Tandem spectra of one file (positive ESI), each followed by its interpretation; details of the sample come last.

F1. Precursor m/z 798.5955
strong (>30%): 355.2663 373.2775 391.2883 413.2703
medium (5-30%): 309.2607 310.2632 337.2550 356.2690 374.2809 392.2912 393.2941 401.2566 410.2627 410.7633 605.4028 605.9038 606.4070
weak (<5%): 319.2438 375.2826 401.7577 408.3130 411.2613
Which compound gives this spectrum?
Best ion formula, uncertain: C48H80NO8+. This ion alone may not settle the call. (p = 0.82). Eluted at 471 s.
Annotated peaks: m/z 413.2703 C26H37O4+ | m/z 410.2627 C30H34O+• | m/z 401.2566 C21H37O7+ | m/z 391.2883 C27H37NO+• | m/z 373.2775 C27H35N+• | m/z 355.2663 C24H35O2+ | m/z 337.2550 C24H33O+ | m/z 309.2607 C23H33+

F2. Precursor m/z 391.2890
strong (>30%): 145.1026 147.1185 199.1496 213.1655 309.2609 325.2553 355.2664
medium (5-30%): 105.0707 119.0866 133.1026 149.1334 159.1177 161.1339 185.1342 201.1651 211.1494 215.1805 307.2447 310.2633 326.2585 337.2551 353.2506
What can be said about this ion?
[M+H]+ of C24H38O4; best candidate, uncertain: 12-Ketolithocholic acid, CC(CCC(=O)O)C1CCC2C3CCC4CC(O)CCC4(C)C3CC(=O)C12C. Likely class: Steroids and steroid derivatives. (p = 0.52). Eluted at 475 s.
Annotated peaks: m/z 355.2664 C24H35O2+ loss of 2 H2O | m/z 337.2551 C24H33O+ loss of 3 H2O | m/z 325.2553 C23H33O+ loss of CH6O3 | m/z 307.2447 C23H31+ loss of CH8O4 | m/z 215.1805 C16H23+ | m/z 213.1655 C16H21+ | m/z 211.1494 C16H19+ | m/z 201.1651 C15H21+ | m/z 199.1496 C15H19+ | m/z 185.1342 C14H17+ | m/z 161.1339 C12H17+ | m/z 159.1177 C12H15+ | m/z 149.1334 C11H17+ | m/z 145.1026 C11H13+ | m/z 133.1026 C10H13+ | m/z 119.0866 C9H11+ | m/z 105.0707 C8H9+
Candidates for C24H38O4 [M+H]+, with the chance of each: 12-Ketolithocholic acid, CC(CCC(=O)O)C1CCC2C3CCC4CC(O)CCC4(C)C3CC(=O)C12C (0.52) | 7beta-Hydroxy-12-oxo-5beta-cholan-24-oic Acid, CC(CCC(=O)O)C1CCC2C3C(O)CC4CCCCC4(C)C3CC(=O)C12C (0.04) | other (0.44)

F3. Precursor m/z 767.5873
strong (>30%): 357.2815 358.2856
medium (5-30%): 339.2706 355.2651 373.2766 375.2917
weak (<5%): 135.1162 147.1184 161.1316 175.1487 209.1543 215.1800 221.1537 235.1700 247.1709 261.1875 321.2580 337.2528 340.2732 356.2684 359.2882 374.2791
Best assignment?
Tentatively CC(CCC(=O)OC1CCC2(C)C(CCC3C2CC(O)C2(C)C(C(C)CCC(=O)O)CCC32)C1)C1CCC2C3CCC4CC(O)CCC4(C)C3CC(O)C12C or a related isomer (C48H78O7, [M+H]+). Likely class: Steroids and steroid derivatives. (p = 0.52). Eluted at 464 s.
Annotated peaks: m/z 375.2917 C24H39O3+ | m/z 373.2766 C24H37O3+ | m/z 357.2815 C24H37O2+ | m/z 355.2651 C24H35O2+ | m/z 339.2706 C24H35O+ | m/z 175.1487 C13H19+
Candidates for C48H78O7 [M+H]+, with the chance of each: CC(CCC(=O)OC1CCC2(C)C(C1)CC(O)C1C2CCC2(C)C(C(C)CCC(=O)O)CCC12)C1CCC2C3C(O)CC4CC(O)CCC4(C)C3CCC12C (0.12) | CC(CCC(=O)OC1CCC2(C)C(CCC3C2CC(O)C2(C)C(C(C)CCC(=O)O)CCC32)C1)C1CCC2C3CCC4CC(O)CCC4(C)C3CC(O)C12C (0.08) | CC(CCC(=O)O)C1CCC2C3C(O)CC4CC(OC(=O)CCC(C)C5CCC6C7CCC8CC(O)CCC8(C)C7CC(O)C56C)CCC4(C)C3CCC12C (0.03) | CC(CCC(=O)OC1CCC2(C)C(C1)CC(O)C1C2CCC2(C)C(C(C)CCC(=O)O)CCC12)C1CCC2C3CC(O)C4CC(O)CCC4(C)C3CCC12C (0.03) | CC(CCC(=O)OC1CC2CC(O)CCC2(C)C2CCC3(C)C(C(C)CCC(=O)O)CCC3C12)C1CCC2C3C(O)CC4CC(O)CCC4(C)C3CCC12C (0.03) | other (0.71)

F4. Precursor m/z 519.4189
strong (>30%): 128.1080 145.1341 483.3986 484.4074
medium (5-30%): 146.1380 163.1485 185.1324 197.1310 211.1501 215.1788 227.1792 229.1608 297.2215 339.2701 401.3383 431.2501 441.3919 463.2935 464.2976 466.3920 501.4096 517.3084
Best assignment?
Likely formula C31H54N2O4 ([M+H]+, ion C31H55N2O4+). Likely class: Steroids and steroid derivatives. (p = 0.80). Eluted at 458 s.
Annotated peaks: m/z 501.4096 C31H53N2O3+ loss of H2O | m/z 483.3986 C31H51N2O2+ loss of 2 H2O | m/z 466.3920 C28H52NO4+ loss of C3H3N | m/z 401.3383 C22H45N2O4+ | m/z 229.1608 C16H21O+ | m/z 227.1792 C17H23+ | m/z 211.1501 C16H19+ | m/z 185.1324 C14H17+ | m/z 163.1485 C12H19+ | m/z 145.1341 C7H17N2O+ | m/z 128.1080 C7H14NO+
Candidates for C31H54N2O4 [M+H]+, with the chance of each: CC(=O)NCCCCCNC(=O)CCC(C)C1CCC2C3CCC4CC(O)CCC4(C)C3CC(O)C12C (in silico) (0.12) | CC(=O)NCCCCCNC(=O)CCC(C)C1CCC2C3CC(O)C4CC(O)CCC4(C)C3CCC12C (in silico) (0.04) | other (0.84)

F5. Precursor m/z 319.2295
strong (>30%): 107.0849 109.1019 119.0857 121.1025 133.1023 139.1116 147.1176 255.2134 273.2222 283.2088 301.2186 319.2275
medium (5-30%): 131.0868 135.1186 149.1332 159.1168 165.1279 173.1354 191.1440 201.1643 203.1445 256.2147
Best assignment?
Likely formula C20H30O3 ([M+H]+, ion C20H31O3+). Likely class: Prenol lipids. (p = 0.94). Eluted at 490 s.
Annotated peaks: m/z 319.2275 C20H31O3+ precursor | m/z 301.2186 C20H29O2+ loss of H2O | m/z 273.2222 C19H29O+ loss of CH2O2 | m/z 203.1445 C14H19O+ | m/z 201.1643 C15H21+ | m/z 191.1440 C13H19O+ | m/z 165.1279 C11H17O+ | m/z 159.1168 C12H15+ | m/z 149.1332 C11H17+ | m/z 147.1176 C11H15+ | m/z 139.1116 C9H15O+ | m/z 133.1023 C10H13+ | m/z 131.0868 C10H11+ | m/z 121.1025 C9H13+ | m/z 119.0857 C9H11+ | m/z 109.1019 C8H13+
Candidates, with the chance of each: Isosteviol, CC12CCC3C(CCC4C(C)(C(=O)O)CCCC34C)(CC1=O)C2 as [M+H]+ (0.23) | Steviol, C=C1CC23CCC4C(C)(C(=O)O)CCCC4(C)C2CCC1(O)C3 as [M+H]+ (0.12) | C=C1CCC2C(C)(C(=O)O)CCCC2(C)C1CCC(=CCO)CO as [M+H-H2O]+ (0.08) | other (0.57)

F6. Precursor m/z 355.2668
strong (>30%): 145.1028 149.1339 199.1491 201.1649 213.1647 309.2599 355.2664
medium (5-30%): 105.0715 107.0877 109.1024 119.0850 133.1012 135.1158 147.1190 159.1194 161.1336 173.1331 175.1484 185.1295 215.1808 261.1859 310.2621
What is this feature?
The ion is C24H35O2+. May be an in-source fragment. (p = 1.00). Eluted at 469 s.
Annotated peaks: m/z 355.2664 C24H35O2+ precursor | m/z 309.2599 C23H33+ loss of CH2O2 | m/z 261.1859 C17H25O2+ loss of C7H10 | m/z 215.1808 C16H23+ | m/z 213.1647 C16H21+ | m/z 201.1649 C15H21+ | m/z 199.1491 C15H19+ | m/z 175.1484 C13H19+ | m/z 173.1331 C13H17+ | m/z 161.1336 C12H17+ | m/z 149.1339 C11H17+ | m/z 133.1012 C10H13+ | m/z 109.1024 C8H13+

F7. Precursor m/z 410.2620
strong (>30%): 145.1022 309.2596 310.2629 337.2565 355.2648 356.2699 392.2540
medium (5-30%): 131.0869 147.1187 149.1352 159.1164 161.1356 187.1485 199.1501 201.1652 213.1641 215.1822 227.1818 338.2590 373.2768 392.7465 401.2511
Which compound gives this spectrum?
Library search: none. No confident formula. Fragments with one fitting formula: 145.1022 C11H13+, 131.0869 C10H11+. Eluted at 472 s.

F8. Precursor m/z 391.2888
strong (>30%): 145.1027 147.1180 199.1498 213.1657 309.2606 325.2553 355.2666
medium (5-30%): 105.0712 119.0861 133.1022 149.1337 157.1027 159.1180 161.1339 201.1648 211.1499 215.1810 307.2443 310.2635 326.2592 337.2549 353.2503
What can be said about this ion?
[M+H]+ of C24H38O4; best candidate, uncertain: 12-Ketolithocholic acid, CC(CCC(=O)O)C1CCC2C3CCC4CC(O)CCC4(C)C3CC(=O)C12C. Likely class: Steroids and steroid derivatives. (p = 0.52). Eluted at 477 s.
Annotated peaks: m/z 337.2549 C24H33O+ loss of 3 H2O | m/z 325.2553 C23H33O+ loss of CH6O3 | m/z 309.2606 C23H33+ loss of CH6O4 | m/z 307.2443 C23H31+ loss of CH8O4 | m/z 215.1810 C16H23+ | m/z 213.1657 C16H21+ | m/z 211.1499 C16H19+ | m/z 201.1648 C15H21+ | m/z 199.1498 C15H19+ | m/z 161.1339 C12H17+ | m/z 159.1180 C12H15+ | m/z 157.1027 C12H13+ | m/z 149.1337 C11H17+ | m/z 147.1180 C11H15+ | m/z 145.1027 C11H13+ | m/z 133.1022 C10H13+ | m/z 119.0861 C9H11+ | m/z 105.0712 C8H9+
Candidates for C24H38O4 [M+H]+, with the chance of each: 12-Ketolithocholic acid, CC(CCC(=O)O)C1CCC2C3CCC4CC(O)CCC4(C)C3CC(=O)C12C (0.52) | 7beta-Hydroxy-12-oxo-5beta-cholan-24-oic Acid, CC(CCC(=O)O)C1CCC2C3C(O)CC4CCCCC4(C)C3CC(=O)C12C (0.04) | other (0.44)

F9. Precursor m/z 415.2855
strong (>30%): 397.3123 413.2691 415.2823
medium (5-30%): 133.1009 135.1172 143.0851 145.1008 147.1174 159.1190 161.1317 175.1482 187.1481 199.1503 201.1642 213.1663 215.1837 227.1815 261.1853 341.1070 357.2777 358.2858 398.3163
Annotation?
The ion is C24H40NaO4+. Eluted at 508 s.

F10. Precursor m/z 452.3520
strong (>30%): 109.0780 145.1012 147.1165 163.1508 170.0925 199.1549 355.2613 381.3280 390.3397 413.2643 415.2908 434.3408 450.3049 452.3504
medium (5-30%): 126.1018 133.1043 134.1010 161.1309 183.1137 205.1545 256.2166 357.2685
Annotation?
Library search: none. No confident formula. Precursor loses H2O to 434.3408. Fragments with one fitting formula: 170.0925 C7H12N3O2+, 145.1012 C11H13+. Eluted at 458 s.

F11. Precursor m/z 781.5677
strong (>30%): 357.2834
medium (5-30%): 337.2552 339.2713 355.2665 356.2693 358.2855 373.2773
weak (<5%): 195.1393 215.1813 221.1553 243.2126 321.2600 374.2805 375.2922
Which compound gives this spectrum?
The ion is C48H77O8+. Some main peaks are unassigned, so the spectrum may be mixed. Eluted at 504 s.

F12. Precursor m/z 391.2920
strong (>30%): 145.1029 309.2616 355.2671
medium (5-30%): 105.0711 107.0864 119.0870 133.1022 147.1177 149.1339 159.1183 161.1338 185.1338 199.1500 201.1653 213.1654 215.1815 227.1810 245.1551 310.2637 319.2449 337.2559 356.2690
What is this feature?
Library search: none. No confident formula. Fragments with one fitting formula: 161.1338 C12H17+, 159.1183 C12H15+, 149.1339 C11H17+, 147.1177 C11H15+, 133.1022 C10H13+, 107.0864 C8H11+, 105.0711 C8H9+. Eluted at 468 s.

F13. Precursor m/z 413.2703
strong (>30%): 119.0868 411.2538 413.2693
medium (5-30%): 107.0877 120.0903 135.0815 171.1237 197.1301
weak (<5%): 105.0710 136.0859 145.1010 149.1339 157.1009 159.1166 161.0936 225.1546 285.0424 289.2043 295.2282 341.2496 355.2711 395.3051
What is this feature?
Best ion formula, uncertain: C24H38NaO4+. This ion alone may not settle the call. Eluted at 480 s.

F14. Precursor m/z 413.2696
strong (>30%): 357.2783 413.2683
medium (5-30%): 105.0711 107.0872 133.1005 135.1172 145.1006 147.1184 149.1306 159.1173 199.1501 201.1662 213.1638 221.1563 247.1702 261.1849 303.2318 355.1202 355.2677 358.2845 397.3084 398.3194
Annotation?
Likely formula C24H38O4 ([M+Na]+, ion C24H38NaO4+). This scan alone may not settle the call. (p = 0.90). Eluted at 507 s.
Annotated peaks: m/z 413.2683 C24H38NaO4+ precursor | m/z 247.1702 C16H23O2+ | m/z 213.1638 C16H21+ | m/z 159.1173 C12H15+ | m/z 147.1184 C11H15+ | m/z 135.1172 C10H15+ | m/z 105.0711 C8H9+
Candidates for C24H38O4 [M+Na]+, with the chance of each: Apocholic acid, CC(CCC(=O)O)C1CCC2=C3CCC4CC(O)CCC4(C)C3CC(O)C21C (0.30) | CC(CCC(=O)O)C1CCC2C3CC(=O)C4CC(O)CCC4(C)C3CCC12C (0.08) | other (0.62)

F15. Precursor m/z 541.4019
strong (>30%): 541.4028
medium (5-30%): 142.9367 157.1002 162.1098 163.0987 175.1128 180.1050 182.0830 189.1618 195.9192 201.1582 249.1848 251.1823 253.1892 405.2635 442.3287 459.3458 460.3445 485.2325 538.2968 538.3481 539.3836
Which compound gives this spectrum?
The ion is C31H54N2NaO4+. This ion alone may not settle the call. Eluted at 457 s.

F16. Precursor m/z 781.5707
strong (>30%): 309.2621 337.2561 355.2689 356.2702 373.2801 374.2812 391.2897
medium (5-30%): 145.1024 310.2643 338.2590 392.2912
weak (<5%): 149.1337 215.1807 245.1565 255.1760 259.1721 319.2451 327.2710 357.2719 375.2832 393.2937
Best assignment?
The ion is C48H77O8+. This scan alone may not settle the call. Some main peaks are unassigned, so the spectrum may be mixed. Eluted at 468 s.

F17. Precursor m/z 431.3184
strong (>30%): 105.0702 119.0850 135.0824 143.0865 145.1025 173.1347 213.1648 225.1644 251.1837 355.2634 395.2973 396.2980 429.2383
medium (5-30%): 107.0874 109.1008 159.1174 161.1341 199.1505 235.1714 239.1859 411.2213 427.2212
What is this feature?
The ion is C27H43O4+. Eluted at 481 s.

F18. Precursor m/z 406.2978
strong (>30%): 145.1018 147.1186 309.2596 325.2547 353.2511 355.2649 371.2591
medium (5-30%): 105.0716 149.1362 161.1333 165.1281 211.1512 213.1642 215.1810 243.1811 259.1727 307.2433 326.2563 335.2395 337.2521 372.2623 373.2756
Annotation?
Likely formula C24H36O4 ([M+NH4]+, ion C24H40NO4+). Likely class: Steroids and steroid derivatives. (p = 0.85). Eluted at 479 s.
Annotated peaks: m/z 371.2591 C24H35O3+ loss of H2O + NH3 | m/z 335.2395 C24H31O+ loss of H9NO3 | m/z 325.2547 C23H33O+ loss of CH7NO3 | m/z 309.2596 C23H33+ loss of CH7NO4 | m/z 307.2433 C23H31+ loss of CH9NO4 | m/z 215.1810 C16H23+ | m/z 213.1642 C16H21+ | m/z 165.1281 C11H17O+ | m/z 161.1333 C12H17+ | m/z 145.1018 C11H13+
Candidates, with the chance of each: 3,12-Diketocholanic acid, CC(CCC(=O)O)C1CCC2C3CCC4CC(=O)CCC4(C)C3CC(=O)C12C as [M+NH4]+ (0.49) | CC(CCC(N)=O)C1CCC2C3C(O)CC4CC(O)CCC4(C)C3CC(=O)C12C as [M+H]+ (0.04) | 7,12-Dioxo-5beta-cholan-24-oic acid, CC(CCC(=O)O)C1CCC2C3C(=O)CC4CCCCC4(C)C3CC(=O)C12C as [M+NH4]+ (0.03) | other (0.44)

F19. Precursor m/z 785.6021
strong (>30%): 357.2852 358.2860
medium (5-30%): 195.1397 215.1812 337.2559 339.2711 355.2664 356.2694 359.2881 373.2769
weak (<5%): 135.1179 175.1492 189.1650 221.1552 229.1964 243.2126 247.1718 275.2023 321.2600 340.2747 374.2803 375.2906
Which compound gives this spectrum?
The ion is C48H81O8+. Some main peaks are unassigned, so the spectrum may be mixed. Eluted at 504 s.

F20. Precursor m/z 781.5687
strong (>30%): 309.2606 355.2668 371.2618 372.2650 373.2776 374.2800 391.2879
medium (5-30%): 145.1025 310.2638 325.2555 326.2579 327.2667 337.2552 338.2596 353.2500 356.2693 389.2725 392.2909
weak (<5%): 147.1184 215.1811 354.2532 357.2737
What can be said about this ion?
The ion is C48H77O8+. This scan alone may not settle the call. Eluted at 476 s.

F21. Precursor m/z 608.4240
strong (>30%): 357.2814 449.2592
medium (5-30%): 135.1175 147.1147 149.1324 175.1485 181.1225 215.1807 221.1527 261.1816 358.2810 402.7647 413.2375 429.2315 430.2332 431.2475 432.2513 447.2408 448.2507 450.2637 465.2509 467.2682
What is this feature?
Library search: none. No confident formula. Fragments with one fitting formula: 149.1324 C11H17+, 135.1175 C10H15+. Eluted at 509 s.

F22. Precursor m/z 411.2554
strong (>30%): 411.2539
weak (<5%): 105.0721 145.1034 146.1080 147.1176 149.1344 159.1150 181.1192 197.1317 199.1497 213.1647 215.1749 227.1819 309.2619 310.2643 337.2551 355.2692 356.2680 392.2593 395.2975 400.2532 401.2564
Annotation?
Best ion formula, uncertain: C24H36NaO4+. This scan alone may not settle the call. Eluted at 478 s.

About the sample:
Listed for the study as a whole: Homo sapiens, Rattus norvegicus
Mass spectrometer: maXis
Preparation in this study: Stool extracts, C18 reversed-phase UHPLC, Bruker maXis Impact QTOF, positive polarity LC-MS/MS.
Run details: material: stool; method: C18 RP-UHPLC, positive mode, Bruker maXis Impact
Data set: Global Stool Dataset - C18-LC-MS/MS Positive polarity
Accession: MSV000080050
